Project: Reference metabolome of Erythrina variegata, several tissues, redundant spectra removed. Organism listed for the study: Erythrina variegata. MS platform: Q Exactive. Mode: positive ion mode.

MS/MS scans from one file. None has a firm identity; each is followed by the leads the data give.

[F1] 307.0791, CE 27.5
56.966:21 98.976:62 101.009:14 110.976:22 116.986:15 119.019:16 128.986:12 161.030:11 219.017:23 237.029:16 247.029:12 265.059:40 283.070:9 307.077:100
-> Reads as calcium adduct ion (CaC7H20N2O7Na+). Estimated probability 0.51.

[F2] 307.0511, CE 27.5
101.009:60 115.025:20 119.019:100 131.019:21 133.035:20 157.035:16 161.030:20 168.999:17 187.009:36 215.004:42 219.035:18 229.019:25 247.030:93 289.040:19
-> Mass differences fit H2O to 289.040, C2H4O2 to 247.030, C6H8O6 to 131.019.

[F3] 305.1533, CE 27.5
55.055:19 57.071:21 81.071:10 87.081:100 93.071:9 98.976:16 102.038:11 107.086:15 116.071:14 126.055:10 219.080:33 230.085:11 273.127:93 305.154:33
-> Ion formula probably C13H25N2O4S+. The call may need more than this one scan. Estimated probability 0.63.
Peak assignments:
  305.154 = C13H25N2O4S+ (precursor)
  273.127 = C12H21N2O3S+ (loss of CH4O)
  230.085 = C10H16NO3S+ (loss of C3H9NO)
  219.080 = C8H15N2O3S+ (loss of C5H10O)
  126.055 = C6H8NO2+ (loss of C7H17NO2S)
  116.071 = C5H10NO2+ (loss of C8H15NO2S)
  107.086 = C8H11+ (loss of C5H14N2O4S)
  102.038 = C4H8NS+
  93.071 = C7H9+
  87.081 = C5H11O+
  81.071 = C6H9+
  57.071 = C4H9+
  55.055 = C4H7+

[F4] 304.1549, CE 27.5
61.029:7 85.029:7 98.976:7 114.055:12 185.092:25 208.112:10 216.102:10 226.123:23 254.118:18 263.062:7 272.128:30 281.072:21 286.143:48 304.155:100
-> Ion formula probably C17H22NO4+. Estimated probability 0.86.
Possible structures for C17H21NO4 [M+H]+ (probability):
  Hydromorphinol, CN1CCC23c4c5ccc(O)c4OC2C(O)CCC3(O)C1C5 0.10
  COCCN1C(=O)c2ccccc2C(C(=O)O)C12CCCC2 0.09
  COC1CC23C(=CC1O)CCN2CCc1cc(O)c(O)cc13 0.09
  none of these 0.72
Peak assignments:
  304.155 = C17H22NO4+ (precursor)
  272.128 = C16H18NO3+ (loss of CH4O)
  254.118 = C16H16NO2+ (loss of CH6O2)
  226.123 = C15H16NO+ (loss of C2H6O3)
  216.102 = C13H14NO2+ (loss of C4H8O2)
  208.112 = C15H14N+ (loss of C2H8O4)
  114.055 = C5H8NO2+ (loss of C12H14O2)
  85.029 = C4H5O2+
  61.029 = C2H5O2+

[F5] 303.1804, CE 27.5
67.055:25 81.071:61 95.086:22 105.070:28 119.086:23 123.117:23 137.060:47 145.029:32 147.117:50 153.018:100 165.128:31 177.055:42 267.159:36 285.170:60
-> Likely formula C15H26O6 ([M+H]+, ion C15H27O6+). Estimated probability 0.89.
Peak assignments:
  285.170 = C15H25O5+ (loss of H2O)
  267.159 = C15H23O4+ (loss of 2 H2O)
  165.128 = C11H17O+ (loss of C4H10O5)
  153.018 = C7H5O4+ (loss of C8H22O2)
  147.117 = C11H15+ (loss of C4H12O6)
  145.029 = C9H5O2+ (loss of C6H22O4)
  137.060 = C8H9O2+ (loss of C7H18O4)
  123.117 = C9H15+ (loss of C6H12O6)
  119.086 = C9H11+ (loss of C6H16O6)
  105.070 = C8H9+ (loss of C7H18O6)
  95.086 = C7H11+
  81.071 = C6H9+
  67.055 = C5H7+

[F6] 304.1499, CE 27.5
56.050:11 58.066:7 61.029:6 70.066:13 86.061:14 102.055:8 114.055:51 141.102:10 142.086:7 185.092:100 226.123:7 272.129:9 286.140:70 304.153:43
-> Likely Nicotianamine, NC(CCNC(CCN1CCC1C(=O)O)C(=O)O)C(=O)O (C12H21N3O6, [M+H]+). Likely class: Carboxylic acids and derivatives. Estimated probability 0.74.
Possible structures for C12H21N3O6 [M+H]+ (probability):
  Nicotianamine, NC(CCNC(CCN1CCC1C(=O)O)C(=O)O)C(=O)O 0.74
  none of these 0.26
Peak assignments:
  304.153 = C12H22N3O6+ (precursor)
  286.140 = C12H20N3O5+ (loss of H2O)
  185.092 = C8H13N2O3+ (loss of C4H9NO3)
  142.086 = C7H12NO2+ (loss of C5H10N2O4)
  141.102 = C7H13N2O+ (loss of C5H9NO5)
  114.055 = C5H8NO2+ (piece *CN1CCC1C(=O)O)
  102.055 = C4H8NO2+
  86.061 = C4H8NO+
  70.066 = C4H8N+
  61.029 = C2H5O2+
  58.066 = C3H8N+
  56.050 = C3H6N+

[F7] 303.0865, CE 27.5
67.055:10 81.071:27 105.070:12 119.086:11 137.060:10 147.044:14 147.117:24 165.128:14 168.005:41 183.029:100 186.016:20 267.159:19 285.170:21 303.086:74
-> [M+H]+ of C16H14O6; a weak lead is 6-Methoxynaringenin, COc1c(O)cc2c(c1O)C(=O)CC(c1ccc(O)cc1)O2 or something close to it. Estimated probability 0.52.
Peak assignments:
  303.086 = C16H15O6+ (precursor)
  186.016 = C7H6O6+•
  183.029 = C8H7O5+ (loss of C8H8O)
  168.005 = C7H4O5+•
  147.044 = C9H7O2+ (loss of C7H8O4)
  137.060 = C8H9O2+ (loss of C8H6O4)
  119.086 = C9H11+ (loss of C7H4O6)
  105.070 = C8H9+ (loss of C8H6O6)
  81.071 = C6H9+
  67.055 = C5H7+

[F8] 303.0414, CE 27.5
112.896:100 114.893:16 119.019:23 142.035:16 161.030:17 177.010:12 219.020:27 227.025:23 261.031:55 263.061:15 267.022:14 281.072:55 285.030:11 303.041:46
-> Mass differences fit 2 H2O to 267.022, C2H2O to 261.031.

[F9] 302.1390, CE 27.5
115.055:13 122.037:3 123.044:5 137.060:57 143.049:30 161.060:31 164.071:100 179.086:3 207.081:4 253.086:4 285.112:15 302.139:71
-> [M+H]+ of C17H19NO4; a weak lead is COc1cc2c(cc1O)CCNC2Cc1ccc(O)c(O)c1 or something close to it. Estimated probability 0.51.
Peak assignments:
  302.139 = C17H20NO4+ (precursor)
  285.112 = C17H17O4+ (loss of NH3)
  207.081 = C15H11O+ (loss of C2H9NO3)
  164.071 = C9H10NO2+ (loss of C8H10O2)
  161.060 = C10H9O2+ (loss of C7H11NO2)
  143.049 = C10H7O+ (loss of C7H13NO3)
  137.060 = C8H9O2+ (loss of C9H11NO2)
  123.044 = C7H7O2+ (loss of C10H13NO2)
  115.055 = C9H7+ (loss of C8H13NO4)

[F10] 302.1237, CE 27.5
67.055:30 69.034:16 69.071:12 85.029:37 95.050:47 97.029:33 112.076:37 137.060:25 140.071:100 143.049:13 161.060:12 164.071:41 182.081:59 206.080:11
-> Likely formula C13H19NO7 ([M+H]+, ion C13H20NO7+). Estimated probability 0.82.
Possible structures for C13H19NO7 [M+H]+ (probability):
  CCC1=C(C)C(=O)N(C2OC(CO)C(O)C(O)C2O)C1=O 0.39
  none of these 0.61
Peak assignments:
  182.081 = C9H12NO3+ (loss of C4H8O4)
  164.071 = C9H10NO2+ (loss of C4H10O5)
  161.060 = C10H9O2+ (loss of C3H11NO5)
  143.049 = C10H7O+ (loss of C3H13NO6)
  140.071 = C7H10NO2+ (loss of C6H10O5)
  137.060 = C8H9O2+ (loss of C5H11NO5)
  112.076 = C6H10NO+ (loss of C7H10O6)
  97.029 = C5H5O2+
  95.050 = C6H7O+
  85.029 = C4H5O2+
  69.071 = C5H9+
  69.034 = C4H5O+
  67.055 = C5H7+

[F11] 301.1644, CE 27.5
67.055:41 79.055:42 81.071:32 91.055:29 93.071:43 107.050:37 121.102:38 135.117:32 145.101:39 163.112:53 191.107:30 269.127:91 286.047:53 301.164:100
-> Ion formula probably C15H25O6+. Estimated probability 0.59.
Peak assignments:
  301.164 = C15H25O6+ (precursor)
  191.107 = C12H15O2+ (loss of C3H10O4)
  163.112 = C11H15O+ (loss of C4H10O5)
  145.101 = C11H13+ (loss of C4H12O6)
  135.117 = C10H15+ (loss of C5H10O6)
  121.102 = C9H13+ (loss of C6H12O6)
  107.050 = C7H7O+ (loss of C8H18O5)
  93.071 = C7H9+
  91.055 = C7H7+
  81.071 = C6H9+
  79.055 = C6H7+
  67.055 = C5H7+

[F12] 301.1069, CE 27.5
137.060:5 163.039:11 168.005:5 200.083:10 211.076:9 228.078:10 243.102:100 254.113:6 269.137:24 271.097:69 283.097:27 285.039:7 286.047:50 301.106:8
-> Likely formula C17H16O5 ([M+H]+, ion C17H17O5+). Estimated probability 0.82.
Peak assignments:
  301.106 = C17H17O5+ (precursor)
  283.097 = C17H15O4+ (loss of H2O)
  271.097 = C16H15O4+ (loss of CH2O)
  243.102 = C15H15O3+ (loss of C2H2O2)
  211.076 = C14H11O2+ (loss of C3H6O3)
  200.083 = C13H12O2+•
  163.039 = C9H7O3+ (loss of C8H10O2)
  137.060 = C8H9O2+ (loss of C9H8O3)

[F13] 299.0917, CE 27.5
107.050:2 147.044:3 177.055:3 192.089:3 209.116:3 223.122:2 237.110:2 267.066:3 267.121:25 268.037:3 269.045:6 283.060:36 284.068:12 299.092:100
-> Likely formula C17H14O5 ([M+H]+, ion C17H15O5+). Estimated probability 0.80.
Peak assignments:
  299.092 = C17H15O5+ (precursor)
  284.068 = C16H12O5+•
  283.060 = C16H11O5+ (loss of CH4)
  269.045 = C15H9O5+ (loss of C2H6)
  267.066 = C16H11O4+ (loss of CH4O)
  177.055 = C10H9O3+ (loss of C7H6O2)
  147.044 = C9H7O2+ (loss of C8H8O3)
  107.050 = C7H7O+ (loss of C10H8O4)

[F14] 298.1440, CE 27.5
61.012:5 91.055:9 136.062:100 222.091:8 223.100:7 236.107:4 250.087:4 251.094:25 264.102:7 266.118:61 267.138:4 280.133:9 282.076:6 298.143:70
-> Likely formula C18H19NO3 ([M+H]+, ion C18H20NO3+).

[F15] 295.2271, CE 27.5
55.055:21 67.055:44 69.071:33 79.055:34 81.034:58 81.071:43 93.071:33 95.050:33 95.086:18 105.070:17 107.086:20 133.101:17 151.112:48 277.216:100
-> Tentatively the lipid FA 18:3;O (C18H30O3, [M+H]+). Estimated probability 0.56.
Peak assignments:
  277.216 = C18H29O2+ (loss of H2O)
  151.112 = C10H15O+ (loss of C8H16O2)
  133.101 = C10H13+ (loss of C8H18O3)
  107.086 = C8H11+ (loss of C10H20O3)
  105.070 = C8H9+ (loss of C10H22O3)
  95.086 = C7H11+
  95.050 = C6H7O+
  93.071 = C7H9+
  81.071 = C6H9+
  81.034 = C5H5O+
  79.055 = C6H7+
  69.071 = C5H9+
  67.055 = C5H7+
  55.055 = C4H7+

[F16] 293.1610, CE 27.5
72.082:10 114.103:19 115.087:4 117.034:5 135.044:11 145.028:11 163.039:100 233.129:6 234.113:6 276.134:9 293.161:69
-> [M+H]+ of C14H20N4O3; best candidate, uncertain: Caffeoylagmatine, NC(N)=NCCCCNC(=O)C=Cc1ccc(O)c(O)c1. Estimated probability 0.54.
Possible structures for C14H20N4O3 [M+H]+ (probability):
  Caffeoylagmatine, NC(N)=NCCCCNC(=O)C=Cc1ccc(O)c(O)c1 0.54
  NCCCCN=C(N)NC(=O)C=Cc1ccc(O)c(O)c1 0.04
  none of these 0.42
Peak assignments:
  293.161 = C14H21N4O3+ (precursor)
  276.134 = C14H18N3O3+ (loss of NH3)
  234.113 = C13H16NO3+ (loss of CH5N3)
  233.129 = C13H17N2O2+ (loss of CH4N2O)
  163.039 = C9H7O3+ (loss of C5H14N4)
  145.028 = C9H5O2+ (loss of C5H16N4O)
  135.044 = C8H7O2+ (loss of C6H14N4O)
  117.034 = C8H5O+ (loss of C6H16N4O2)
  114.103 = C5H12N3+ (loss of C9H9NO3)
  72.082 = C4H10N+

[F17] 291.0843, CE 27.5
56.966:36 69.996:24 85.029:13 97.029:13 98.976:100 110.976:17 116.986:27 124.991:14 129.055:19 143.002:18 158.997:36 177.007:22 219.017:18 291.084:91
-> Reads as calcium adduct ion (CaC7H20N2O6Na+). Estimated probability 0.57.

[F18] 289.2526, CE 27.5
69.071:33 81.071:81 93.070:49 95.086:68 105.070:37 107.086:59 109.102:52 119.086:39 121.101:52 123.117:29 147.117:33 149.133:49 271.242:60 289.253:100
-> Likely formula C20H34O2 ([M+H-H2O]+, ion C20H33O+). Estimated probability 0.83.
Peak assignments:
  289.253 = C20H33O+ (precursor)
  271.242 = C20H31+ (loss of H2O)
  149.133 = C11H17+ (loss of C9H16O)
  147.117 = C11H15+ (loss of C9H18O)
  123.117 = C9H15+ (loss of C11H18O)
  121.101 = C9H13+ (loss of C11H20O)
  119.086 = C9H11+ (loss of C11H22O)
  109.102 = C8H13+ (loss of C12H20O)
  107.086 = C8H11+ (loss of C12H22O)
  105.070 = C8H9+ (loss of C12H24O)
  95.086 = C7H11+ (loss of C13H22O)
  93.070 = C7H9+ (loss of C13H24O)
  81.071 = C6H9+
  69.071 = C5H9+

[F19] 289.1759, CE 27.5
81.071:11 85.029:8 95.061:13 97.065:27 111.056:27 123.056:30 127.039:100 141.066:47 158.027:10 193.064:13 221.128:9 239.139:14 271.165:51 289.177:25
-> Likely formula C13H24N2O5 ([M+H]+, ion C13H25N2O5+). Estimated probability 0.82.
Peak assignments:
  289.177 = C13H25N2O5+ (precursor)
  271.165 = C13H23N2O4+ (loss of H2O)
  239.139 = C12H19N2O3+ (loss of CH6O2)
  221.128 = C12H17N2O2+ (loss of CH8O3)
  141.066 = C6H9N2O2+ (loss of C7H16O3)
  127.039 = C6H7O3+ (loss of C7H18N2O2)
  123.056 = C6H7N2O+ (loss of C7H18O4)
  111.056 = C5H7N2O+ (loss of C8H18O4)
  97.065 = C6H9O+ (loss of C7H16N2O4)
  95.061 = C5H7N2+ (loss of C8H18O5)
  85.029 = C4H5O2+
  81.071 = C6H9+

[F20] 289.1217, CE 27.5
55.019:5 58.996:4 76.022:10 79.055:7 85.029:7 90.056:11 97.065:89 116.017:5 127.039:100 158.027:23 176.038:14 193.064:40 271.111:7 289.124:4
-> Likely formula C12H20N2O4S ([M+H]+, ion C12H21N2O4S+). Estimated probability 0.89.
Peak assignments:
  289.124 = C12H21N2O4S+ (precursor)
  271.111 = C12H19N2O3S+ (loss of H2O)
  193.064 = C6H13N2O3S+ (loss of C6H8O)
  176.038 = C6H10NO3S+ (loss of C6H11NO)
  158.027 = C6H8NO2S+ (loss of C6H13NO2)
  127.039 = C6H7O3+ (loss of C6H14N2OS)
  116.017 = C4H6NOS+ (loss of C8H15NO3)
  97.065 = C6H9O+ (loss of C6H12N2O3S)
  90.056 = C3H8NO2+ (loss of C9H13NO2S)
  85.029 = C4H5O2+
  79.055 = C6H7+
  76.022 = C2H6NS+
  55.019 = C3H3O+

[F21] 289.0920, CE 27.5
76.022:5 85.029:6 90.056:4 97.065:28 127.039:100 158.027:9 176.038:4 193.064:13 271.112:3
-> Mass differences fit C6H10O5 to 127.039. Ranked ion formulas (unconfirmed): C12H17O8+ 0.64. If right, neutral C12H16O8, [M+H]+. Assuming C12H17O8+: peaks explained: 127.039 C6H7O3+, 97.065 C6H9O+, 85.029 C4H5O2+.

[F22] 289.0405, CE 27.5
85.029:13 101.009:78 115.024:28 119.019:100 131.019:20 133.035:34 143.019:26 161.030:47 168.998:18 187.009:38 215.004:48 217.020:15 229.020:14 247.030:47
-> Mass differences fit C2H2O to 247.030, C2H4O2 to 229.020. Small ions: 85.029 C4H5O2+.

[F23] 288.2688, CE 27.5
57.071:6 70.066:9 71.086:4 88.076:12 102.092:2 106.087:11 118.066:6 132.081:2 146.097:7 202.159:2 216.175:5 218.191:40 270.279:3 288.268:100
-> Ion formula probably C20H34N+. Estimated probability 0.59.
Peak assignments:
  288.268 = C20H34N+ (precursor)
  218.191 = C15H24N+ (loss of C5H10)
  216.175 = C15H22N+ (loss of C5H12)
  202.159 = C14H20N+ (loss of C6H14)
  146.097 = C10H12N+ (loss of C10H22)
  132.081 = C9H10N+ (loss of C11H24)
  118.066 = C8H8N+ (loss of C12H26)
  71.086 = C5H11+
  70.066 = C4H8N+
  57.071 = C4H9+

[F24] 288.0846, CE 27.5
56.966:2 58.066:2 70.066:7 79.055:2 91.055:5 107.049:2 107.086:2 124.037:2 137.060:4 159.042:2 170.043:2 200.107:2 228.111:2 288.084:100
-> Ion formula probably C13H15NNaO5+. Estimated probability 0.59.
Peak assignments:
  288.084 = C13H15NNaO5+ (precursor)
  170.043 = C5H9NNaO4+ (loss of C8H6O)
  159.042 = C8H8NaO2+ (loss of C5H7NO3)
  137.060 = C8H9O2+ (loss of C5H6NNaO3)
  124.037 = C4H7NNaO2+ (loss of C9H8O3)
  107.086 = C8H11+ (loss of C5H4NNaO5)
  107.049 = C7H7O+ (loss of C6H8NNaO4)
  91.055 = C7H7+ (loss of C6H8NNaO5)
  79.055 = C6H7+
  70.066 = C4H8N+
  58.066 = C3H8N+

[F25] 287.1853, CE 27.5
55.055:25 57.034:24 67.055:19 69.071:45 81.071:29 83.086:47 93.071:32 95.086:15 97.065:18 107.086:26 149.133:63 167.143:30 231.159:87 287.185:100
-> Likely formula C15H26O5 ([M+H]+, ion C15H27O5+). Estimated probability 0.83.
Possible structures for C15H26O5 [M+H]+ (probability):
  12-(oxiran-2-ylmethoxy)-12-oxododecanoic acid, O=C(O)CCCCCCCCCCC(=O)OCC1CO1 0.11
  O=C1CCCCCCCCCCC(=O)OC(CO)CO1 (in silico) 0.03
  none of these 0.86
Peak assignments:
  287.185 = C15H27O5+ (precursor)
  231.159 = C12H23O4+ (loss of C3H4O)
  167.143 = C11H19O+ (loss of C4H8O4)
  149.133 = C11H17+ (loss of C4H10O5)
  107.086 = C8H11+ (loss of C7H16O5)
  97.065 = C6H9O+ (loss of C9H18O4)
  95.086 = C7H11+ (loss of C8H16O5)
  93.071 = C7H9+ (loss of C8H18O5)
  83.086 = C6H11+
  81.071 = C6H9+
  69.071 = C5H9+
  67.055 = C5H7+
  57.034 = C3H5O+
  55.055 = C4H7+

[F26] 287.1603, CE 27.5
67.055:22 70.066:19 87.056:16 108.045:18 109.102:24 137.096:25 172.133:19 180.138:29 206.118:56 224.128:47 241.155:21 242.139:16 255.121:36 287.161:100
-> Likely formula C13H22N2O5 ([M+H]+, ion C13H23N2O5+). Estimated probability 0.74.
Peak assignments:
  287.161 = C13H23N2O5+ (precursor)
  242.139 = C12H20NO4+ (loss of CH3NO)
  241.155 = C12H21N2O3+ (loss of CH2O2)
  224.128 = C12H18NO3+ (loss of CH5NO2)
  206.118 = C12H16NO2+ (loss of CH7NO3)
  180.138 = C11H18NO+ (loss of C2H5NO4)
  172.133 = C9H18NO2+ (loss of C4H5NO3)
  137.096 = C9H13O+ (loss of C4H10N2O4)
  109.102 = C8H13+ (loss of C5H10N2O5)
  108.045 = C6H6NO+ (loss of C7H17NO4)
  87.056 = C3H7N2O+
  70.066 = C4H8N+
  67.055 = C5H7+

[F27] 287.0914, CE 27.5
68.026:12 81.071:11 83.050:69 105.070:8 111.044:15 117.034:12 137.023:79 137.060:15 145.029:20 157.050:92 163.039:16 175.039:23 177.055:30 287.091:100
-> [M+H]+ of C16H14O5; a weak lead is Homobutein, COc1cc(C=CC(=O)c2ccc(O)cc2O)ccc1O or something close to it. Estimated probability 0.70.
Possible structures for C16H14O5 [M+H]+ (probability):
  Homobutein, COc1cc(C=CC(=O)c2ccc(O)cc2O)ccc1O 0.22
  COc1cc(C=CC(=O)c2cc(O)ccc2O)ccc1O 0.14
  3,2',4'-Trihydroxy-4-methoxychalcone, COc1ccc(C=CC(=O)c2ccc(O)cc2O)cc1O 0.04
  none of these 0.60
Peak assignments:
  287.091 = C16H15O5+ (precursor)
  177.055 = C10H9O3+ (loss of C6H6O2)
  175.039 = C10H7O3+ (loss of C6H8O2)
  163.039 = C9H7O3+ (loss of C7H8O2)
  157.050 = C7H9O4+ (loss of C9H6O)
  145.029 = C9H5O2+ (loss of C7H10O3)
  137.060 = C8H9O2+ (loss of C8H6O3)
  137.023 = C7H5O3+ (loss of C9H10O2)
  117.034 = C8H5O+ (loss of C8H10O4)
  111.044 = C6H7O2+ (loss of C10H8O3)
  105.070 = C8H9+ (loss of C8H6O5)
  83.050 = C5H7O+
  81.071 = C6H9+

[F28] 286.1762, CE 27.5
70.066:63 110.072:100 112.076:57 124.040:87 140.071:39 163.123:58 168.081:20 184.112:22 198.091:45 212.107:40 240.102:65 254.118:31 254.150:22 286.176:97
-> Mass differences fit CH4O to 254.150. Small ions: 163.123 C10H15N2+, 140.071 C7H10NO2+, 124.040 C6H6NO2+, 112.076 C6H10NO+, 110.072 C5H8N3+. Commonly read as 110.072 (histidine immonium), though other structures fit.

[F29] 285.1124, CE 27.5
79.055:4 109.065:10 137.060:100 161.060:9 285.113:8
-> [M+H]+ of C17H16O4; a weak lead is 3,9-Dimethoxypterocarpan, COc1ccc2c(c1)OC1c3ccc(OC)cc3OCC21 or something close to it. Estimated probability 0.68.
Peak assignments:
  285.113 = C17H17O4+ (precursor)
  161.060 = C10H9O2+ (loss of C7H8O2)
  137.060 = C8H9O2+ (loss of C9H8O2)
  109.065 = C7H9O+ (loss of C10H8O3)
